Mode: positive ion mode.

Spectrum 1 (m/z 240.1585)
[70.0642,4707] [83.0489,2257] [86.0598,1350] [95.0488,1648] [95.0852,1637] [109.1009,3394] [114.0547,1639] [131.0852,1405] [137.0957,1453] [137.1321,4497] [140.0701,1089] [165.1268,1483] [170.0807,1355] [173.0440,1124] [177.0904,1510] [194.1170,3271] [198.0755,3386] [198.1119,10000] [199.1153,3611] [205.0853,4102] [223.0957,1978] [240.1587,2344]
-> Ion C13H22NO3+, likely [M+H]+ of C13H21NO3; structure open. Class: Carboxylic acids and derivatives. RT 3.3 min.
Annotated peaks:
  70.0642 C4H8N+
  83.0489 C5H7O+
  86.0598 C4H8NO+
  95.0488 C6H7O+
  95.0852 C7H11+
  109.1009 C8H13+
  114.0547 C5H8NO2+
  131.0852 C10H11+
  137.0957 C9H13O+
  137.1321 C10H17+
  140.0701 C7H10NO2+
  165.1268 C11H17O+
  170.0807 C8H12NO3+
  177.0904 C11H13O2+
  194.1170 C11H16NO2+
  198.1119 C10H16NO3+
  240.1587 precursor

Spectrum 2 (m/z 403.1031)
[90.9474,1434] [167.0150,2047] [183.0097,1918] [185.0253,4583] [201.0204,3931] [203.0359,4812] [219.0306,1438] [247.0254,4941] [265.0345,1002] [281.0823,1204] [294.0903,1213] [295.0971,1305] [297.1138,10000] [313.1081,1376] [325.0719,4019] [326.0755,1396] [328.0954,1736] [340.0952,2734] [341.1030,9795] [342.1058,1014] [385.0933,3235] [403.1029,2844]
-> Likely iron adduct ion: FeC14H25N3O7+. RT 2.9 min.

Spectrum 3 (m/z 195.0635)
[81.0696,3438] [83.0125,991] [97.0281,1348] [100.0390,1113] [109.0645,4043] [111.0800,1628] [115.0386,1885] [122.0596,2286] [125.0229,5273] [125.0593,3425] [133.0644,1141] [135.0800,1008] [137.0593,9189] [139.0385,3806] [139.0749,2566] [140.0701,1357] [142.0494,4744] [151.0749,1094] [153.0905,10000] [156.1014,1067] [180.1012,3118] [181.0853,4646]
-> Ion C10H11O4+, likely [M+H]+ of C10H10O4; structure open. RT 1.7 min.
Annotated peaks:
  81.0696 C6H9+
  83.0125 C4H3O2+
  97.0281 C5H5O2+
  109.0645 C7H9O+
  111.0800 C7H11O+
  115.0386 C5H7O3+
  125.0229 C6H5O3+
  125.0593 C7H9O2+
  133.0644 C9H9O+
  137.0593 C8H9O2+
  139.0385 C7H7O3+
  139.0749 C8H11O2+
  151.0749 C9H11O2+

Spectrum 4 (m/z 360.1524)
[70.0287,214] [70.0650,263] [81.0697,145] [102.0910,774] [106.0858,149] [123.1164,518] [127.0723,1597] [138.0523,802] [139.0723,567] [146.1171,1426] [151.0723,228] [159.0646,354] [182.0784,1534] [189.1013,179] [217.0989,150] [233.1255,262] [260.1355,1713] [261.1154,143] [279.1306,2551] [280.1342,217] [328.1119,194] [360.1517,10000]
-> Tentative formulas, best first: C16H21F3N3O3+ (score 0.85, explains 90%). If right, neutral C16H20F3N3O3, [M+H]+. Under C16H21F3N3O3+: assigned ions: 279.1306 C12H18F3N2O2+, 260.1355 C12H17F3N3+, 233.1255 C11H16F3N2+, 189.1013 C11H13N2O+, 182.0784 C7H11F3NO+, 151.0723 C7H10F3+, 146.1171 C7H16NO2+, 139.0723 C6H10F3+, 138.0523 C5H7F3N+, 127.0723 C5H10F3+, 106.0858 C4H12NO2+, 102.0910 C5H12NO+, 81.0697 C6H9+, 70.0650 C4H8N+, 70.0287 C3H4NO+. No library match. RT 2.8 min.

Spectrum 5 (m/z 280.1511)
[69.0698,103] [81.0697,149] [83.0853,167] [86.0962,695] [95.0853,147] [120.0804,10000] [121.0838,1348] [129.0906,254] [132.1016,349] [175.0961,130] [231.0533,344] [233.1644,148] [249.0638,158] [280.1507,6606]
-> Ion formula probably C13H23NNaO4+. Another ion of the same compound would help confirm this. RT 2.9 min.
Annotated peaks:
  86.0962 C5H12N+
  120.0804 C8H10N+
  280.1507 precursor

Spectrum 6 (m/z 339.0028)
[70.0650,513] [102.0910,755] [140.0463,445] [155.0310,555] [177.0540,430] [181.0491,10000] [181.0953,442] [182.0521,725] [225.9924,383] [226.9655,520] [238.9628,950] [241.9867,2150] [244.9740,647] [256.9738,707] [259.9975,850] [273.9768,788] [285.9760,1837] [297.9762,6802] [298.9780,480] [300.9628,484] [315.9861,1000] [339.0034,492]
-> Low-mass fragments fit 102.0910 C5H12NO+, 70.0650 C4H8N+. No formula scored well. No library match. RT 2.3 min.

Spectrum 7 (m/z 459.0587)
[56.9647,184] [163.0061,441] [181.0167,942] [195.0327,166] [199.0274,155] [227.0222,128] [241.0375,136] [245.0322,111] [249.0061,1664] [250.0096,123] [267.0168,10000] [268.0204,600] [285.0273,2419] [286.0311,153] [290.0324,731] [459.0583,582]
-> Tentative formulas, best first: C19H15N4O8S+ (score 0.26, explains 97%). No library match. RT 2.6 min.

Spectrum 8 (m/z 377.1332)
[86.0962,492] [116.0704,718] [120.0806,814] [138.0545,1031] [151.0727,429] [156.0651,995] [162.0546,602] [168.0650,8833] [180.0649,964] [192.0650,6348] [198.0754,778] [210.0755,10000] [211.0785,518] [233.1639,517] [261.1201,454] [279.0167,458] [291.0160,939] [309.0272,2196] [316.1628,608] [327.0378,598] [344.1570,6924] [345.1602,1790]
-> Low-mass fragments fit 168.0650 C8H10NO3+, 156.0651 C7H10NO3+, 138.0545 C7H8NO2+, 120.0806 C8H10N+, 116.0704 C5H10NO2+. No formula scored well. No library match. RT 3.1 min.

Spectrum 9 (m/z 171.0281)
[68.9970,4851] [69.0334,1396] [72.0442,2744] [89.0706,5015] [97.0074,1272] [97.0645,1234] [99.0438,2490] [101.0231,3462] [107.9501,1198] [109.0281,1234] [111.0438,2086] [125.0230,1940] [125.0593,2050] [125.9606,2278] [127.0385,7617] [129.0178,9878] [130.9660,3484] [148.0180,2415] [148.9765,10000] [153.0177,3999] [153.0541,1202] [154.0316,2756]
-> Ion C7H7O5+, likely [M+H]+ of C7H6O5; structure open. RT 1.3 min.
Annotated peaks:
  68.9970 C3HO2+
  69.0334 C4H5O+
  99.0438 C5H7O2+
  101.0231 C4H5O3+
  109.0281 C6H5O2+
  125.0230 C6H5O3+
  127.0385 C6H7O3+
  129.0178 C5H5O4+
  153.0177 C7H5O4+

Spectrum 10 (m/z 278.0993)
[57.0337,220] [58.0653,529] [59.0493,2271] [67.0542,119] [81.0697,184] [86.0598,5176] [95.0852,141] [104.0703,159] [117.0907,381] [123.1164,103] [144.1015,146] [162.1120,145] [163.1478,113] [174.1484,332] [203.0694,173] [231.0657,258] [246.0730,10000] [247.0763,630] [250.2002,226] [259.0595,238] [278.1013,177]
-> Ion formula probably C12H17NNaO5+. RT 3.2 min.
Annotated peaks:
  58.0653 C3H8N+
  59.0493 C3H7O+
  86.0598 C4H8NO+
  246.0730 C11H13NNaO4+
  278.1013 precursor

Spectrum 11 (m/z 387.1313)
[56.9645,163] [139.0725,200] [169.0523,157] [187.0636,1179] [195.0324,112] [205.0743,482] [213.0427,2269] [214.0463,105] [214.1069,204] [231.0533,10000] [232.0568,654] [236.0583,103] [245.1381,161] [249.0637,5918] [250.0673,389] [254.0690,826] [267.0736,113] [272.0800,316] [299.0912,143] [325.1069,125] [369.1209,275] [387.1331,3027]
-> No formula scored well. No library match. RT 2.8 min.

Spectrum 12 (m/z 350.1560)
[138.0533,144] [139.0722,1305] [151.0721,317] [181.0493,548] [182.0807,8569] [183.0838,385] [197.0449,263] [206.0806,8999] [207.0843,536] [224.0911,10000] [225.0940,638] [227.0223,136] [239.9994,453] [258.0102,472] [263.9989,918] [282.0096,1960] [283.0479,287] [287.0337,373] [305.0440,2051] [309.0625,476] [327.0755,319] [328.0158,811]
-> No formula scored well. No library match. RT 2.4 min.

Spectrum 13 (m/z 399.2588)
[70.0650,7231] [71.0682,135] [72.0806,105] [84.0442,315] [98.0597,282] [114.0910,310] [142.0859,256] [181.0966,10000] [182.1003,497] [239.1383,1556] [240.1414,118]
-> Tentative formulas, best first: C19H35N4O5+ (score 0.73, explains 97%). If right, neutral C19H34N4O5, [M+H]+. Under C19H35N4O5+: fragments: 239.1383 C12H19N2O3+, 181.0966 C9H13N2O2+, 70.0650 C4H8N+. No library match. RT 2.7 min.

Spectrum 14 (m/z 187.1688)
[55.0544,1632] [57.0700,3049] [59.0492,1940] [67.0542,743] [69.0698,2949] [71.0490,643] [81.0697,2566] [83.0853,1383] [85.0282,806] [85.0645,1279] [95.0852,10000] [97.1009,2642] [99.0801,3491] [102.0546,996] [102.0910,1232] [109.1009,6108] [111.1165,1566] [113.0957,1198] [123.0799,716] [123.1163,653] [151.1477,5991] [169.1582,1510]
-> Ion C11H23O2+, likely [M+H]+ of C11H22O2; structure open. RT 3.4 min.
Annotated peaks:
  55.0544 C4H7+
  57.0700 C4H9+
  59.0492 C3H7O+
  67.0542 C5H7+
  69.0698 C5H9+
  71.0490 C4H7O+
  81.0697 C6H9+
  83.0853 C6H11+
  85.0645 C5H9O+
  95.0852 C7H11+
  97.1009 C7H13+
  99.0801 C6H11O+
  109.1009 C8H13+
  111.1165 C8H15+
  113.0957 C7H13O+
  151.1477 C11H19+
  169.1582 C11H21O+

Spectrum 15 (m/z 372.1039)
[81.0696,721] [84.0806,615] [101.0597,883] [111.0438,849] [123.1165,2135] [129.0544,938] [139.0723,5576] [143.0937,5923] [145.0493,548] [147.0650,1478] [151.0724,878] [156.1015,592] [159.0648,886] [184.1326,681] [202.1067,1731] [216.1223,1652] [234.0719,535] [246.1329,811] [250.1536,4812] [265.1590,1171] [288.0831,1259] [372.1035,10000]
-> Ion C17H19NNaO7+, likely [M+Na]+ of C17H19NO7; structure open. RT 3.2 min.
Annotated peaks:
  81.0696 C6H9+
  84.0806 C5H10N+
  101.0597 C5H9O2+
  111.0438 C6H7O2+
  129.0544 C6H9O3+
  139.0723 C6H12NaO2+
  145.0493 C6H9O4+
  147.0650 C6H11O4+
  151.0724 C7H12NaO2+
  156.1015 C8H14NO2+
  159.0648 C7H11O4+
  202.1067 C9H16NO4+
  288.0831 C13H15NNaO5+
  372.1035 precursor

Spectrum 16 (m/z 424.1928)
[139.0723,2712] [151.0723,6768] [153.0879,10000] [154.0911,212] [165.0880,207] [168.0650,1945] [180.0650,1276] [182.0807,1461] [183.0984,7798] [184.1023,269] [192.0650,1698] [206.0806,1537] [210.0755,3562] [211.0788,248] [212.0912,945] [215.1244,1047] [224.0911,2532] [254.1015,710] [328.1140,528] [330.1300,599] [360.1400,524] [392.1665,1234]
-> Neutral losses: CH4O to 392.1665. Low-mass fragments fit 168.0650 C8H10NO3+. Tentative formulas, best first: C19H31NNaO8+ (score 0.13, explains 96%). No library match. RT 3.1 min.

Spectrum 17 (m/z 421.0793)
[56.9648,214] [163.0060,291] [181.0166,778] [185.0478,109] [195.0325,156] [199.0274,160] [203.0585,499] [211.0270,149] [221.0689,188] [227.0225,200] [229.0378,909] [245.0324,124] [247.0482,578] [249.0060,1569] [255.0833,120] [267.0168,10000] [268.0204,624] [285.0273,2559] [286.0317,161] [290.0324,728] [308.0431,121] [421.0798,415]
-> Reads as metal adduct ion. RT 2.6 min.

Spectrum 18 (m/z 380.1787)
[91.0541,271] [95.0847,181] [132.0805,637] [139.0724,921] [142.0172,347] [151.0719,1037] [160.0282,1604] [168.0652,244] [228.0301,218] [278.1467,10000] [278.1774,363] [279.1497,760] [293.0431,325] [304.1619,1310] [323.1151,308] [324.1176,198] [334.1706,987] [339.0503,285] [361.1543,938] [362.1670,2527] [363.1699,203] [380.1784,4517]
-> Ion C16H27N3NaO6+, likely [M+Na]+ of C16H27N3O6; structure open. Another ion of the same compound would help confirm this. RT 1.4 min.
Annotated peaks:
  132.0805 C9H10N+
  139.0724 C6H12NaO2+
  151.0719 C7H12NaO2+
  278.1467 C12H21N3NaO3+
  304.1619 C14H23N3NaO3+
  362.1670 C16H25N3NaO5+
  380.1784 precursor

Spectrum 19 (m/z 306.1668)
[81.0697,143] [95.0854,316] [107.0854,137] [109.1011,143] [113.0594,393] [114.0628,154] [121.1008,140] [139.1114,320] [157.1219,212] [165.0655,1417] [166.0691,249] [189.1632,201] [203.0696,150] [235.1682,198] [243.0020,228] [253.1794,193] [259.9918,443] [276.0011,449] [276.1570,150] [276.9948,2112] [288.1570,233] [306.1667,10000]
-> Ion formula C15H25NNaO4+; adduct and structure open. Another ion of the same compound would help confirm this. RT 3.6 min.

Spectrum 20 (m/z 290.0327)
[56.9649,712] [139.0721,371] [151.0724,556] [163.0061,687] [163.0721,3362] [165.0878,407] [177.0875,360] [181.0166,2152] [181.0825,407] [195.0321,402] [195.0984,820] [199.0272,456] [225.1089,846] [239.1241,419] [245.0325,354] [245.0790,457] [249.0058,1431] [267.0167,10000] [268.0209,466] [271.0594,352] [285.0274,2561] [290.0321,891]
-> Reads as metal adduct ion. RT 2.6 min.

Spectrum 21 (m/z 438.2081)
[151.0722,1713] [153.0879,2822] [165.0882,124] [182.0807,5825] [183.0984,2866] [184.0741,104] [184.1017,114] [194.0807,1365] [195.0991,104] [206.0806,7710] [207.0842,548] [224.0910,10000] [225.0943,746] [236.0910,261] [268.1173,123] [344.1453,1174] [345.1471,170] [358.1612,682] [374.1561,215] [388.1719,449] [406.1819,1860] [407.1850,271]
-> Neutral losses: CH4O to 406.1819. Tentative formulas, best first: C20H33NNaO8+ (score 0.19, explains 87%). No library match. RT 3.5 min.

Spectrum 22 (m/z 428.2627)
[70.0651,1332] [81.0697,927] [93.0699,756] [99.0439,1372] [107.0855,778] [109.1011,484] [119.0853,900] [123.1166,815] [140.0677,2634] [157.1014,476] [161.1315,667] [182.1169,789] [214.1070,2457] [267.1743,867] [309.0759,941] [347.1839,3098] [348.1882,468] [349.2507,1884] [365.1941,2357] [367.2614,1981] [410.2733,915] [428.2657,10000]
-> Low-mass fragments fit 161.1315 C12H17+, 119.0853 C9H11+, 109.1011 C8H13+, 107.0855 C8H11+, 99.0439 C5H7O2+, 93.0699 C7H9+, 81.0697 C6H9+, 70.0651 C4H8N+. Often a marker: 70.0651 (proline immonium); isomers are possible. No formula scored well. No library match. RT 3.5 min.

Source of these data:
Sample origin: Alternaria
MS platform: Q Exactive
Material: fungal culture extract
Extract: ethyl acetate
Method: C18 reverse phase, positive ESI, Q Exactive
Time: 3 weeks
Data set: Chemical and Genetic Fungal Diversity
Keywords: LCMS, ALTERNARIA
Repository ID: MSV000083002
